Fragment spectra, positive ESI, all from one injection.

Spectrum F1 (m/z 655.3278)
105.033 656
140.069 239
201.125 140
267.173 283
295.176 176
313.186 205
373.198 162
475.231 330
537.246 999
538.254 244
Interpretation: Unknown. Observed at 5.4 min.

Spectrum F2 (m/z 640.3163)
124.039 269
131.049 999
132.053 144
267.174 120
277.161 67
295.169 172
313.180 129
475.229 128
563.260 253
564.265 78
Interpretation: Ion formula probably C35H46NO10+. This scan alone may not settle the call. (p = 0.58). Observed at 5.4 min.
Assigned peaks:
m/z 131.049 C9H7O+
m/z 267.174 C19H23O+
m/z 563.260 C33H39O8+

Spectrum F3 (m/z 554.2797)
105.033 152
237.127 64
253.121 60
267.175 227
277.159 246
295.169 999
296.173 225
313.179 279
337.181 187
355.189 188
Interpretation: Ion C31H40NO8+, likely [M+NH4]+ of C31H36O8; structure open. Likely class: Prenol lipids. (p = 0.82). Observed at 5.5 min.
Assigned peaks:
m/z 105.033 C7H5O+
m/z 237.127 C17H17O+
m/z 253.121 C17H17O2+
m/z 267.175 C19H23O+
m/z 277.159 C20H21O+
m/z 337.181 C22H25O3+
m/z 355.189 C22H27O4+

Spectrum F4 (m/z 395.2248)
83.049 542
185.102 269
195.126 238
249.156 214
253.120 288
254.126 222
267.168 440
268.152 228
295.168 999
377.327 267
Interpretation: Unknown. Observed at 5.5 min.

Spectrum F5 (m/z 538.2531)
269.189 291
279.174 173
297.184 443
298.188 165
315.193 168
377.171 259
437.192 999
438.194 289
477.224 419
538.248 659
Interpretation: Tentative formulas, best first: C23H40NO13+, score 0.11. Observed at 5.7 min.

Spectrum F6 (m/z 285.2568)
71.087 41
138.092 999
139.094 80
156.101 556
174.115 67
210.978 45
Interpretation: Ion C16H33N2O2+, likely [M+NH4]+ of C16H29NO2; structure open. This scan alone may not settle the call. (p = 0.83). Observed at 5.7 min.
Ranked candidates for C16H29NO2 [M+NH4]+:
CCCCCCCCOC(=O)CCCCCCC#N (in silico) (0.11)
CCCCC(CC)COC(=O)CCCCCCC#N (in silico) (0.04)
something else (0.85)
Assigned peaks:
m/z 71.087 C5H11+
m/z 138.092 C8H12NO+
m/z 156.101 C8H14NO2+

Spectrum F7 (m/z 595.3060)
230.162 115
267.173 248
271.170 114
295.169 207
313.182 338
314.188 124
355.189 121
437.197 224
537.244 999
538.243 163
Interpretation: Ion formula probably C33H43N2O8+. This ion alone may not settle the call. (p = 0.59). Observed at 5.7 min.
Assigned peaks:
m/z 267.173 C19H23O+
m/z 271.170 C18H23O2+
m/z 437.197 C26H29O6+
m/z 537.244 C31H37O8+
m/z 538.243 C30H36NO8+

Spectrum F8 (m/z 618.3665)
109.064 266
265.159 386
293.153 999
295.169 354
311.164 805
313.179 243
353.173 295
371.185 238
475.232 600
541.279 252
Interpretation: Tentative formulas, best first: C34H52NO9+, score 0.12. Observed at 5.8 min.

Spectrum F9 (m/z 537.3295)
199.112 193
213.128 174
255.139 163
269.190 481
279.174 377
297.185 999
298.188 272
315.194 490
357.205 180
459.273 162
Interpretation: Ion formula probably C29H46NO8+. The selected precursor is its M+1 isotope peak. (p = 0.68). Observed at 5.8 min.

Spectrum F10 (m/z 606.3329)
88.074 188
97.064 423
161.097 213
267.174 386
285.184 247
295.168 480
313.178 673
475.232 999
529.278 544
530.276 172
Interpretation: Ion C32H48NO10+, likely [M+NH4]+ of C32H44O10; structure open. This scan alone may not settle the call. (p = 0.78). Observed at 5.8 min.
Ranked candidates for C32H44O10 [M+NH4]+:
CC(=O)OC1C(C)=CC23OC2(CC(C)C3OC(C)=O)C(=O)C(C)C(OC(C)=O)C2C(C1OC(=O)C1(C)CC1C)C2(C)C (0.24)
CC(=O)OC1C(C)=CC23OC2(CC(C)C3OC(=O)C2(C)CC2C)C(=O)C(C)C(OC(C)=O)C2C(C1OC(C)=O)C2(C)C (0.08)
something else (0.68)
Assigned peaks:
m/z 97.064 C6H9O+
m/z 161.097 C11H13O+
m/z 267.174 C19H23O+
m/z 285.184 C19H25O2+
m/z 475.232 C26H35O8+
m/z 529.278 C30H41O8+
m/z 530.276 C29H40NO8+

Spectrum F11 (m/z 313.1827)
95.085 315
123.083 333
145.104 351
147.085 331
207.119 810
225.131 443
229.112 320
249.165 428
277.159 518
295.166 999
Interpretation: Ion formula probably C20H25O3+. This scan alone may not settle the call. Observed at 6.0 min.

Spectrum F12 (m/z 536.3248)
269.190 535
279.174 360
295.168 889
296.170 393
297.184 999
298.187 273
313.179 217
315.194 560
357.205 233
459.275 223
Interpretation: Composition C29H46NO8+; not identified further. Likely class: Prenol lipids. This scan alone may not settle the call. (p = 0.98). Observed at 6.1 min.
Assigned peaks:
m/z 269.190 C19H25O+
m/z 279.174 C20H23O+
m/z 297.184 C20H25O2+
m/z 315.194 C20H27O3+
m/z 357.205 C22H29O4+
m/z 459.275 C27H39O6+

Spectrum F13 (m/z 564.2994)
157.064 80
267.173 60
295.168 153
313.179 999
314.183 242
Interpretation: Ion formula probably C33H42NO7+. (p = 0.61). Observed at 6.3 min.
Assigned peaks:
m/z 157.064 C11H9O+
m/z 267.173 C19H23O+

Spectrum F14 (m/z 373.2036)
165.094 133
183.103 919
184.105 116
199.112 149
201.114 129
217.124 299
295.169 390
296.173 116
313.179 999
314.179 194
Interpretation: Ion formula probably C20H30NaO5+. (p = 0.76). Observed at 6.4 min.
Assigned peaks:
m/z 183.103 C10H15O3+
m/z 199.112 C14H15O+
m/z 201.114 C10H17O4+
m/z 217.124 C14H17O2+

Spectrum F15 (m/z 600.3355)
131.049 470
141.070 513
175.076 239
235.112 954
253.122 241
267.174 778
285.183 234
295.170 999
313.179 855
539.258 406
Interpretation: Tentative formulas, best first: C30H50NO11+, score 0.30. Observed at 6.4 min.

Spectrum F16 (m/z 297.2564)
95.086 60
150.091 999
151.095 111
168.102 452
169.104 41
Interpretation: Ion formula probably C17H33N2O2+. This scan alone may not settle the call. (p = 0.71). Observed at 6.6 min.
Assigned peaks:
m/z 95.086 C7H11+
m/z 150.091 C9H12NO+
m/z 168.102 C9H14NO2+

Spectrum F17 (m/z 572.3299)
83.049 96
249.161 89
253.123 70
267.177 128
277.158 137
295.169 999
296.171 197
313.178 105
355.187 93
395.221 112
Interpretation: Tentative formulas, best first: C25H50NO13+, score 0.31. Observed at 6.8 min.

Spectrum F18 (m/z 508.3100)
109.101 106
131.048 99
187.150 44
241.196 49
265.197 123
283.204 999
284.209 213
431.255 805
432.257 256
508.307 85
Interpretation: Ion formula probably C28H46NO5S+. Observed at 6.8 min.

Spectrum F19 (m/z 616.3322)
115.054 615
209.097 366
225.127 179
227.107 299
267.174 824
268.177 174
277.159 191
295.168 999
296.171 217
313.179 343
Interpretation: Tentative formulas, best first: C30H50NO12+, score 0.13. Observed at 6.9 min.

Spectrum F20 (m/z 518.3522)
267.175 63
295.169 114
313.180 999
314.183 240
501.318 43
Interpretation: Ion C30H48NO6+, likely [M+NH4]+ of C30H44O6; structure open. This scan alone may not settle the call. (p = 0.78). Observed at 7.1 min.
Assigned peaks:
m/z 267.175 C19H23O+
m/z 501.318 C30H45O6+

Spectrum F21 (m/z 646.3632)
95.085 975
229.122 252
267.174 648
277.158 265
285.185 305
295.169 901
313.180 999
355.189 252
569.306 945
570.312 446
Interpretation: Tentative formulas, best first: C28H56NO15+, score 0.29. Observed at 7.3 min.

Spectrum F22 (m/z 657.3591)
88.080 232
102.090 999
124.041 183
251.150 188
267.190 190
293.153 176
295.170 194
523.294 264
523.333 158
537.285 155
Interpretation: Unknown. Observed at 7.3 min.

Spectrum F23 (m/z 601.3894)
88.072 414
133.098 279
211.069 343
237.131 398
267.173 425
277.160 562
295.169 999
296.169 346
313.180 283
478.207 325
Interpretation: Ion formula probably C34H53N2O7+. This ion alone may not settle the call. (p = 0.76). Observed at 7.4 min.
Assigned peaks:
m/z 133.098 C5H13N2O2+
m/z 237.131 C10H21O6+
m/z 277.160 C20H21O+
m/z 296.169 C12H26NO7+

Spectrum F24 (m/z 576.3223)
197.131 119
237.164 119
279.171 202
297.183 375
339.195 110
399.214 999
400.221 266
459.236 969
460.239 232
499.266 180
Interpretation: Ion C31H46NO9+, likely [M+NH4]+ of C31H42O9; structure open. This scan alone may not settle the call. (p = 0.87). Observed at 7.7 min.
Assigned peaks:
m/z 197.131 C15H17+
m/z 237.164 C18H21+
m/z 279.171 C20H23O+
m/z 297.183 C20H25O2+
m/z 339.195 C22H27O3+
m/z 399.214 C24H31O5+
m/z 459.236 C26H35O7+
m/z 499.266 C29H39O7+

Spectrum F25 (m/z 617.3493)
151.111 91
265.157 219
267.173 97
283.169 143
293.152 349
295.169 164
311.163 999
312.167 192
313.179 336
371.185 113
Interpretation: Ion formula probably C33H49N2O9+. This ion alone may not settle the call. (p = 0.55). Observed at 7.9 min.
Assigned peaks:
m/z 151.111 C10H15O+
m/z 283.169 C19H23O2+

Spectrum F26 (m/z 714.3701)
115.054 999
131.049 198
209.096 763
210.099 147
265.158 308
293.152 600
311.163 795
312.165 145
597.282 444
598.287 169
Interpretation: Ion C42H52NO9+, likely [M+NH4]+ of C42H48O9; structure open. (p = 0.81). Observed at 7.9 min.
Assigned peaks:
m/z 115.054 C9H7+
m/z 131.049 C9H7O+
m/z 209.096 C15H13O+
m/z 265.158 C19H21O+
m/z 293.152 C20H21O2+
m/z 311.163 C20H23O3+
m/z 597.282 C37H41O7+

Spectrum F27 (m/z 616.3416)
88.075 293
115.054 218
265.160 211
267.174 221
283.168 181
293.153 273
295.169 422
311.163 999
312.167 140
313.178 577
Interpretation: Tentative formulas, best first: C27H55NO12P+, score 0.08. By mass alone: 88.075 C4H10NO+. Observed at 7.9 min.

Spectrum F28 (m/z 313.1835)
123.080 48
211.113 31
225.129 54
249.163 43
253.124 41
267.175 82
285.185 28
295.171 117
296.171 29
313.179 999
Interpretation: Ion formula probably C20H25O3+. (p = 0.74). Observed at 8.0 min.
Assigned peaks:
m/z 123.080 C8H11O+
m/z 211.113 C15H15O+
m/z 225.129 C16H17O+
m/z 249.163 C19H21+
m/z 253.124 C17H17O2+
m/z 267.175 C19H23O+
m/z 285.185 C19H25O2+

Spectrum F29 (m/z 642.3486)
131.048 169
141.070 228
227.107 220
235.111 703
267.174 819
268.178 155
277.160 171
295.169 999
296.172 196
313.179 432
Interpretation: Ion C39H48NO7+, likely [M+NH4]+ of C39H44O7; structure open. (p = 0.77). Observed at 8.1 min.
Assigned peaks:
m/z 131.048 C9H7O+
m/z 141.070 C11H9+
m/z 227.107 C15H15O2+
m/z 235.111 C17H15O+
m/z 267.174 C19H23O+
m/z 277.160 C20H21O+

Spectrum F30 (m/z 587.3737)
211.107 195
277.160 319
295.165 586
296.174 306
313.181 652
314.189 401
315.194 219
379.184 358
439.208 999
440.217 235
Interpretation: Ion formula probably C33H51N2O7+. This ion alone may not settle the call. (p = 0.50). Observed at 8.2 min.
Assigned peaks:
m/z 211.107 C10H15N2O3+
m/z 277.160 C20H21O+
m/z 314.189 C23H24N+
m/z 379.184 C19H27N2O6+

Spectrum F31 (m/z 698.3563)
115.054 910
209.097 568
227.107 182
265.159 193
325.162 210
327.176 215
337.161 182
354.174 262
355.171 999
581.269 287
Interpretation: Tentative formulas, best first: C38H52NO11+, score 0.15. Observed at 8.2 min.

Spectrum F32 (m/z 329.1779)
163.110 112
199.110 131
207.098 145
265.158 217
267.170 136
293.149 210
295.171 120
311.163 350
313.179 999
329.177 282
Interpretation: Ion formula probably C20H25O4+. Observed at 8.3 min.

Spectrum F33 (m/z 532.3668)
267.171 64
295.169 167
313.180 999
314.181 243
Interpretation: Ion C31H50NO6+, likely [M+NH4]+ of C31H46O6; structure open. (p = 0.75). Observed at 8.4 min.
Assigned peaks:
m/z 267.171 C19H23O+

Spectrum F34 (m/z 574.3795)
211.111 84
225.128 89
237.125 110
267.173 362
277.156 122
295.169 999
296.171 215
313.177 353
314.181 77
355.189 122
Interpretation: Ion formula probably C33H52NO7+. This scan alone may not settle the call. (p = 0.53). Observed at 8.4 min.
Assigned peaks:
m/z 211.111 C15H15O+
m/z 225.128 C16H17O+
m/z 237.125 C17H17O+
m/z 267.173 C19H23O+
m/z 277.156 C20H21O+
m/z 355.189 C22H27O4+

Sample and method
Organism: Euphorbia abdelkuri
Acquired on: Maxis II q-TOF
Preparation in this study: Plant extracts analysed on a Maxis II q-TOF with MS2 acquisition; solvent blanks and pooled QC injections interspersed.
Study: Various plant parts
